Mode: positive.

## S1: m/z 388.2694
55.0549; 84 C4H7+
59.0496; 1000 C3H7O+
70.0655; 136
81.0700; 154 C6H9+
91.0542; 140 C7H7+
93.0699; 734 C7H9+
95.0491; 85 C6H7O+
95.0854; 105 C7H11+
107.0856; 130 C8H11+
109.1013; 107 C8H13+
111.0804; 186 C7H11O+
115.0866; 388
119.0857; 117 C9H11+
121.1012; 106 C9H13+
215.1800; 245
325.2526; 554
353.2480; 149
371.2579; 145
-> Likely formula C20H34O6 ([M+NH4]+, ion C20H38NO6+). This scan alone may not settle the call. Eluted at 322 s.

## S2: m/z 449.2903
81.0700; 1000 C6H9+
83.0856; 417 C6H11+
93.0701; 618 C7H9+
95.0857; 900 C7H11+
105.0696; 507 C8H9+
107.0856; 793 C8H11+
109.1014; 501 C8H13+
119.0855; 510 C9H11+
121.1009; 515 C9H13+
125.0959; 761 C8H13O+
131.0852; 443 C10H11+
133.0644; 438 C9H9O+
133.1014; 498 C10H13+
145.1012; 461 C11H13+
147.1168; 472 C11H15+
165.0907; 501 C10H13O2+
227.1280; 513 C12H19O4+
367.2630; 539 C25H35O2+ loss of CH6O4
-> Tentative composition C26H41O6+. Eluted at 300 s.

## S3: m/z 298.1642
67.0546; 51 C5H7+
69.0702; 44 C5H9+
71.0859; 41 C5H11+
81.0700; 74 C6H9+
95.0855; 66 C7H11+
105.0335; 125 C7H5O+
109.1013; 57 C8H13+
115.0754; 766 C6H11O2+
121.1011; 46 C9H13+
133.0648; 94 C9H9O+
135.1168; 49 C10H15+
149.0598; 1000 C9H9O2+
163.0756; 54 C10H11O2+
225.1325; 86
-> Likely formula C15H20O5 ([M+NH4]+, ion C15H24NO5+). Likely class: Benzene and substituted derivatives. Eluted at 321 s.

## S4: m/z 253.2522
55.0548; 279 C4H7+
57.0703; 599 C4H9+
67.0547; 338 C5H7+
69.0702; 426 C5H9+
71.0857; 496 C5H11+
81.0700; 904 C6H9+
83.0857; 551 C6H11+
95.0854; 1000 C7H11+
97.1012; 283 C7H13+
107.0854; 183 C8H11+
109.1012; 581 C8H13+
119.0855; 276
121.1012; 128 C9H13+
123.1167; 214 C9H15+
133.1012; 280
135.1171; 214 C10H15+
153.0912; 228
217.1945; 381
-> Composition C17H33O+; not identified further. This scan alone may not settle the call. Eluted at 356 s.

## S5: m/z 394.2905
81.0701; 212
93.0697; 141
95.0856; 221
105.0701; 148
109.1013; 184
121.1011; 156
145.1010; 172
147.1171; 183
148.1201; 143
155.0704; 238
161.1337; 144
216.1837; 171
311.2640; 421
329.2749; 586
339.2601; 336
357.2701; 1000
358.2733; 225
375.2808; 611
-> Low-mass fragments fit 155.0704 C8H11O3+, 147.1171 C11H15+, 145.1010 C11H13+, 121.1011 C9H13+, 109.1013 C8H13+, 105.0701 C8H9+, 95.0856 C7H11+, 93.0697 C7H9+, 81.0701 C6H9+. Eluted at 315 s.

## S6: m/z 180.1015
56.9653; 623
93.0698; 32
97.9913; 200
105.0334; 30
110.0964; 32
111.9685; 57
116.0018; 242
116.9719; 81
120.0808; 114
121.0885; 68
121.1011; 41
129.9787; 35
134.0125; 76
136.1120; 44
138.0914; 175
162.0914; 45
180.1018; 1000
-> Composition C10H14NO2+; not identified further. This scan alone may not settle the call. Eluted at 307 s.

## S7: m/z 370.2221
67.0546; 170 C5H7+
81.0698; 352 C6H9+
93.0700; 350 C7H9+
95.0854; 373 C7H11+
97.0648; 189 C6H9O+
107.0855; 183 C8H11+
109.1011; 226 C8H13+
121.1010; 194 C9H13+
125.0959; 196 C8H13O+
135.1166; 199 C10H15+
145.0283; 184 C9H5O2+
149.0597; 704 C9H9O2+
161.0592; 177 C10H9O2+
163.1116; 220 C11H15O+
177.0545; 1000 C10H9O3+
178.0584; 239
187.1329; 347 C10H19O3+
227.1276; 646 C12H19O4+
-> Tentative composition C19H32NO6+. Eluted at 309 s.

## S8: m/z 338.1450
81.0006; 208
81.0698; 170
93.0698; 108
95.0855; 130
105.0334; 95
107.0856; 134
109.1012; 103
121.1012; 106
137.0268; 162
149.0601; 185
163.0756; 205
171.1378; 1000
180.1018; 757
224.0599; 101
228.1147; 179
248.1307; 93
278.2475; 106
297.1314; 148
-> Low-mass fragments fit 121.1012 C9H13+, 109.1012 C8H13+, 107.0856 C8H11+, 95.0855 C7H11+, 93.0698 C7H9+, 81.0698 C6H9+. Eluted at 305 s.

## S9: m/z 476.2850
59.0496; 1000 C3H7O+
71.0495; 352 C4H7O+
81.0700; 570 C6H9+
93.0699; 345 C7H9+
95.0856; 477 C7H11+
99.0441; 735 C5H7O2+
101.0598; 285 C5H9O2+
107.0855; 473 C8H11+
109.1011; 414 C8H13+
119.0856; 264 C9H11+
121.1013; 297 C9H13+
125.0961; 377 C8H13O+
133.1013; 495 C10H13+
149.0959; 337 C10H13O+
151.1114; 396 C10H15O+
227.1279; 277 C12H19O4+
253.1428; 649 C14H21O4+
441.2474; 276 C23H37O8+ loss of H2O + NH3
-> Likely formula C23H38O9 ([M+NH4]+, ion C23H42NO9+). Eluted at 304 s.

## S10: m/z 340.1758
81.0701; 83 C6H9+
93.0700; 74 C7H9+
95.0492; 53 C6H7O+
95.0856; 97 C7H11+
105.0335; 78 C7H5O+
107.0856; 54 C8H11+
109.1013; 70 C8H13+
113.0598; 374 C6H9O2+
121.1013; 46 C9H13+
123.0805; 44 C8H11O+
133.1012; 54 C10H13+
149.0598; 1000 C9H9O2+
157.0860; 303 C8H13O3+
-> Likely formula C17H22O6 ([M+NH4]+, ion C17H26NO6+). Likely class: Benzene and substituted derivatives. Eluted at 296 s.
Possible structures for C17H22O6 [M+NH4]+ (probability): CC(=O)CCCC(=O)OCCOCCOC(=O)c1ccccc1 (in silico) (16%); none of these (84%)

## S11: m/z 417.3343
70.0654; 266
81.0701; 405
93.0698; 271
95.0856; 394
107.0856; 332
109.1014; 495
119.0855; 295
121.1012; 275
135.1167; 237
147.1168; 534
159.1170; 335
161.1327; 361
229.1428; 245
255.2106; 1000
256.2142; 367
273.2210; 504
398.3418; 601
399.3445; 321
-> Low-mass fragments fit 161.1327 C12H17+, 159.1170 C12H15+, 147.1168 C11H15+, 135.1167 C10H15+, 121.1012 C9H13+, 119.0855 C9H11+, 109.1014 C8H13+, 107.0856 C8H11+, 95.0856 C7H11+, 93.0698 C7H9+, 81.0701 C6H9+, 70.0654 C4H8N+. Often a marker: 70.0654 (proline immonium); isomers are possible. Eluted at 316 s.

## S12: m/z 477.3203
67.0546; 325 C5H7+
69.0702; 387 C5H9+
71.0493; 313 C4H7O+
81.0700; 1000 C6H9+
85.0648; 375 C5H9O+
93.0698; 384 C7H9+
95.0854; 586 C7H11+
99.0439; 318 C5H7O2+
99.0804; 605 C6H11O+
107.0855; 597 C8H11+
109.1010; 421 C8H13+
111.0805; 317 C7H11O+
119.0854; 431 C9H11+
121.1012; 475 C9H13+
125.0958; 544 C8H13O+
133.1012; 379 C10H13+
149.0960; 420 C10H13O+
165.0909; 404 C10H13O2+
-> Tentative composition C28H45O6+. This scan alone may not settle the call. Eluted at 290 s.

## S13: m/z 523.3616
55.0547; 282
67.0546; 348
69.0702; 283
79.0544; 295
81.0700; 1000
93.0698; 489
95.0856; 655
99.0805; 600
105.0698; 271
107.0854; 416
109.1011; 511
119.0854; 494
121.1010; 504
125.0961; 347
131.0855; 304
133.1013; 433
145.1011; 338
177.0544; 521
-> Low-mass fragments fit 145.1011 C11H13+, 133.1013 C10H13+, 131.0855 C10H11+, 121.1010 C9H13+, 119.0854 C9H11+, 109.1011 C8H13+, 107.0854 C8H11+, 105.0698 C8H9+, 95.0856 C7H11+, 93.0698 C7H9+, 81.0700 C6H9+, 79.0544 C6H7+, 69.0702 C5H9+, 67.0546 C5H7+, 55.0547 C4H7+. Eluted at 310 s.

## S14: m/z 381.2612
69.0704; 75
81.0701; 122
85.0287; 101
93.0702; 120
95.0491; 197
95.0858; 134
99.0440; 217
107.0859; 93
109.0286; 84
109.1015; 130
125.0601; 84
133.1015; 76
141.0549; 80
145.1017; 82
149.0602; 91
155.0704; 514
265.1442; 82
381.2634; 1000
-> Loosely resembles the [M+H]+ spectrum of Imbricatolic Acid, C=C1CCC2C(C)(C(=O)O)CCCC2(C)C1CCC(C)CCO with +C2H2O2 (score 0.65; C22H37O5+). Tentative formulas, best first: C22H37O5+ (score 0.48, explains 100%). Low-mass fragments fit 155.0704 C8H11O3+, 145.1017 C11H13+, 141.0549 C7H9O3+, 133.1015 C10H13+, 125.0601 C7H9O2+, 109.1015 C8H13+, 109.0286 C6H5O2+, 107.0859 C8H11+, 95.0858 C7H11+, 93.0702 C7H9+, 85.0287 C4H5O2+, 81.0701 C6H9+, 69.0704 C5H9+. Eluted at 323 s.

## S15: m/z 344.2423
67.0546; 97 C5H7+
69.0703; 97 C5H9+
71.0858; 111 C5H11+
81.0701; 222 C6H9+
83.0859; 94 C6H11+
93.0698; 89 C7H9+
95.0855; 185 C7H11+
97.1011; 95 C7H13+
99.0806; 98 C6H11O+
105.0334; 226 C7H5O+
107.0856; 111 C8H11+
109.1013; 130 C8H13+
121.1010; 100 C9H13+
163.0754; 175 C10H11O2+
193.1223; 1000
196.0967; 138
270.1694; 408 C14H24NO4+ loss of C4H10O
291.1951; 243 C18H27O3+ loss of 2 H2O + NH3
-> Tentative composition C18H34NO5+. Eluted at 354 s.

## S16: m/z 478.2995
55.0548; 223 C4H7+
67.0545; 227 C5H7+
69.0702; 290 C5H9+
81.0699; 424 C6H9+
93.0700; 266 C7H9+
95.0854; 380 C7H11+
97.1011; 384 C7H13+
107.0854; 316 C8H11+
109.1011; 302 C8H13+
119.0856; 223 C9H11+
125.0961; 647 C8H13O+
165.0910; 714 C10H13O2+
189.1119; 466 C9H17O4+
227.1278; 556 C12H19O4+
245.1379; 589 C12H21O5+
273.1680; 261
437.1931; 1000
443.2634; 279 C23H39O8+ loss of H2O + NH3
-> Likely formula C23H40O9 ([M+NH4]+, ion C23H44NO9+). Eluted at 330 s.

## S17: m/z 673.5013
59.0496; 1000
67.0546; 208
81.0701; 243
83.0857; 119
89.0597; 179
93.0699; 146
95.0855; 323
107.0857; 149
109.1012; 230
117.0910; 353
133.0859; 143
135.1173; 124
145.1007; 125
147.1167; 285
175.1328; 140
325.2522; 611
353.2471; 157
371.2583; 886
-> Low-mass fragments fit 147.1167 C11H15+, 145.1007 C11H13+, 135.1173 C10H15+, 109.1012 C8H13+, 107.0857 C8H11+, 95.0855 C7H11+, 93.0699 C7H9+, 89.0597 C4H9O2+, 83.0857 C6H11+, 81.0701 C6H9+, 67.0546 C5H7+, 59.0496 C3H7O+. Often a marker: 89.0597 (polyethylene glycol unit); isomers are possible. Eluted at 331 s.

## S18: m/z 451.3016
67.0546; 410 C5H7+
69.0702; 309 C5H9+
79.0544; 478 C6H7+
81.0699; 1000 C6H9+
83.0857; 319 C6H11+
85.0649; 412 C5H9O+
93.0700; 572 C7H9+
95.0855; 779 C7H11+
99.0802; 540 C6H11O+
105.0698; 469 C8H9+
107.0855; 626 C8H11+
109.1012; 890 C8H13+
119.0857; 528 C9H11+
121.1011; 377 C9H13+
131.0856; 315 C10H11+
133.1011; 509 C10H13+
135.0804; 369 C9H11O+
135.1162; 511 C10H15+
-> Tentative composition C21H43N2O8+. This ion alone may not settle the call. Eluted at 290 s.

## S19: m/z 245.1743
55.0547; 250 C4H7+
81.0700; 332 C6H9+
83.0856; 356 C6H11+
95.0853; 267 C7H11+
97.1011; 894 C7H13+
98.9752; 328
107.0854; 509 C8H11+
116.9860; 397
121.1011; 229 C9H13+
125.0961; 1000 C8H13O+
134.9965; 344
135.0802; 318
153.0918; 388
162.0983; 338
171.1037; 462
192.1091; 338
201.1140; 226
217.1434; 605 C11H21O4+ loss of C2H4
-> [M+H]+ of C13H24O4, probably Diethyl azelate, CCOC(=O)CCCCCCCC(=O)OCC. Likely class: Fatty Acyls. Eluted at 357 s.
Possible structures for C13H24O4 [M+H]+ (probability): Diethyl azelate, CCOC(=O)CCCCCCCC(=O)OCC (75%); none of these (25%)

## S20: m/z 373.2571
67.0545; 463 C5H7+
69.0702; 444 C5H9+
81.0701; 1000 C6H9+
85.0649; 783 C5H9O+
93.0699; 726 C7H9+
95.0855; 578 C7H11+
99.0804; 882 C6H11O+
107.0856; 717 C8H11+
109.1012; 680 C8H13+
119.0857; 493 C9H11+
121.1013; 424 C9H13+
133.1013; 543 C10H13+
135.1171; 384 C10H15+
149.0961; 547 C10H13O+
151.1121; 387 C10H15O+
167.1070; 385 C10H15O2+
301.2154; 989 C20H29O2+ loss of H8O4
319.2270; 771 C20H31O3+ loss of 3 H2O
-> Likely formula C20H36O6 ([M+H]+, ion C20H37O6+). Eluted at 287 s.

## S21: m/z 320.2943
55.0548; 46 C4H7+
69.0701; 68 C5H9+
80.0496; 196 C5H6N+
81.0699; 83 C6H9+
83.0855; 77 C6H11+
93.0698; 81 C7H9+
95.0856; 101 C7H11+
97.1012; 48 C7H13+
105.0698; 64 C8H9+
107.0854; 67 C8H11+
109.1011; 56 C8H13+
119.0852; 52 C9H11+
121.1009; 60 C9H13+
133.1007; 51 C10H13+
147.1166; 63 C11H15+
159.1170; 43 C12H15+
195.0991; 52
320.2943; 1000 C21H38NO+ precursor
-> Tentative composition C21H38NO+. Eluted at 302 s.

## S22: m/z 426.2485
69.0702; 73 C5H9+
81.0701; 82 C6H9+
83.0857; 61 C6H11+
93.0701; 77 C7H9+
95.0857; 85 C7H11+
97.1011; 151 C7H13+
105.0335; 707 C7H5O+
107.0856; 100 C8H11+
109.1012; 89 C8H13+
125.0962; 217 C8H13O+
135.1167; 74 C10H15+
149.0598; 480 C9H9O2+
149.0963; 225 C10H13O+
163.0755; 1000 C10H11O2+
165.0910; 148 C10H13O2+
189.1120; 129 C9H17O4+
229.1434; 717 C12H21O4+
243.1588; 252 C13H23O4+
-> Likely formula C22H32O7 ([M+NH4]+, ion C22H36NO7+). Eluted at 355 s.

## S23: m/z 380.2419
81.0700; 212 C6H9+
85.0285; 191 C4H5O2+
95.0491; 257 C6H7O+
95.0855; 405 C7H11+
99.0440; 393 C5H7O2+
105.0333; 291 C7H5O+
107.0853; 355 C8H11+
109.1010; 289 C8H13+
119.0856; 284 C9H11+
125.0594; 242 C7H9O2+
133.1011; 191 C10H13+
149.0596; 309 C9H9O2+
151.1117; 201 C10H15O+
155.0703; 1000 C8H11O3+
209.1165; 193 C12H17O3+
221.1175; 322 C13H17O3+
235.1326; 414 C14H19O3+
317.2108; 953 C20H29O3+ loss of CH5NO2
-> Tentative composition C21H34NO5+. Eluted at 329 s.

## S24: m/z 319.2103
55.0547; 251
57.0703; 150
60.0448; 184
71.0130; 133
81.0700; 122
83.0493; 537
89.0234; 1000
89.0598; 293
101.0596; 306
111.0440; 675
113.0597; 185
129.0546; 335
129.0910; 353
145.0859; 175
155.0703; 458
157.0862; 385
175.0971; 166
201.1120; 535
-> Low-mass fragments fit 157.0862 C8H13O3+, 89.0598 C4H9O2+, 89.0234 C3H5O3+, 83.0493 C5H7O+, 81.0700 C6H9+, 71.0130 C3H3O2+, 60.0448 C2H6NO+, 57.0703 C4H9+, 55.0547 C4H7+. Often a marker: 89.0598 (polyethylene glycol unit); isomers are possible. Eluted at 334 s.

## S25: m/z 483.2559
57.0340; 134 C3H5O+
67.0546; 50 C5H7+
81.0700; 112 C6H9+
83.0856; 41 C6H11+
93.0698; 43 C7H9+
95.0855; 81 C7H11+
97.1013; 86 C7H13+
107.0856; 50 C8H11+
109.1012; 69 C8H13+
125.0962; 115 C8H13O+
149.0959; 48 C10H13O+
157.1221; 54 C9H17O2+
189.1118; 70 C9H17O4+
211.0943; 94 C9H16NaO4+
239.1254; 282 C11H20NaO4+
267.1198; 86 C12H20NaO5+
295.1509; 119 C14H24NaO5+
483.2561; 1000 C23H40NaO9+ precursor
-> Tentative composition C23H40NaO9+. Eluted at 329 s.

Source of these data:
Source: Homo sapiens
MS platform: Q Exactive
Sample: dose: 10 mg feces; material: feces; method: C18 RP-UHPLC Q Exactive positive
Title: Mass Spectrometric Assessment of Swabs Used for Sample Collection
Keywords: Swab, metabolomics, GNPS, feces
